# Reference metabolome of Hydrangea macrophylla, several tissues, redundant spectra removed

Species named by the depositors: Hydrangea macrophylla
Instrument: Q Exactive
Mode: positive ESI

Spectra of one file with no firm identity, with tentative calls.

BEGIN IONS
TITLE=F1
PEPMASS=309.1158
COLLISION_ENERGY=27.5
168.9956 100 C7H5O3S+
123.1171 14 C9H15+
187.0062 9 C7H7O4S+
217.0320 8
81.0707 7 C6H9+
309.1125 4
95.0861 4 C7H11+
107.0859 4 C8H11+
79.0550 4
235.0422 4
67.0551 3
69.0708 3
153.0007 3
91.0550 3
97.0655 3
105.0703 3
95.0498 3
93.0705 2
141.0006 2
167.0165 2
85.0291 2
119.0859 2
END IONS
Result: Tentative composition C16H21O4S+.
Ranked candidates for C16H20O4S [M+H]+: 0.06 4-(1-oxaspiro[4.4]nonan-2-ylmethylsulfinyl)benzoic acid, O=C(O)c1ccc(S(=O)CC2CCC3(CCCC3)O2)cc1; 0.05 2-(1-oxaspiro[4.4]nonan-2-ylmethylsulfinyl)benzoic acid, O=C(O)c1ccccc1S(=O)CC1CCC2(CCCC2)O1; 0.89 none of these

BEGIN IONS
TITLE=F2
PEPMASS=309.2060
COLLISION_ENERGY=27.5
111.0444 100 C6H7O2+
55.0187 43 C3H3O+
67.0551 40 C5H7+
291.1955 36 C18H27O3+ (H2O lost)
309.2056 33 C18H29O4+ (precursor)
97.0653 30 C6H9O+
83.0498 30 C5H7O+
95.0496 22 C6H7O+
99.0445 21 C5H7O2+
93.0704 19 C7H9+
95.0861 19 C7H11+
153.0910 19 C9H13O2+
79.0549 17 C6H7+
55.0551 16 C4H7+
81.0705 16 C6H9+
109.1015 16 C8H13+
69.0707 16 C5H9+
91.0548 15 C7H7+
137.0961 14 C9H13O+
107.0858 13 C8H11+
107.0495 13 C7H7O+
273.1851 12 C18H25O2+ (2 H2O lost)
END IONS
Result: A weak lead: FA 18:4;O2, C18H28O4, [M+H]+.

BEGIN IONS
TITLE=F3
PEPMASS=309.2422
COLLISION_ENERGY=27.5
179.1431 100 C12H19O+
93.0705 57 C7H9+
277.2161 52 C18H29O2+ (CH4O lost)
67.0550 50 C5H7+
81.0706 48 C6H9+
71.0863 48 C5H11+
79.0549 48 C6H7+
99.0810 43 C6H11O+
135.1169 38 C10H15+
95.0861 36 C7H11+
121.1014 31 C9H13+
91.0549 31 C7H7+
107.0860 31 C8H11+
55.0551 21 C4H7+
69.0707 21 C5H9+
105.0703 19 C8H9+
151.1116 17 C10H15O+
95.0497 16 C6H7O+
119.0856 15 C9H11+
109.1015 15 C8H13+
83.0497 15 C5H7O+
97.0652 13 C6H9O+
END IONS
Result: A weak lead: FA 18:3;O methyl ester, C19H32O3, [M+H]+.
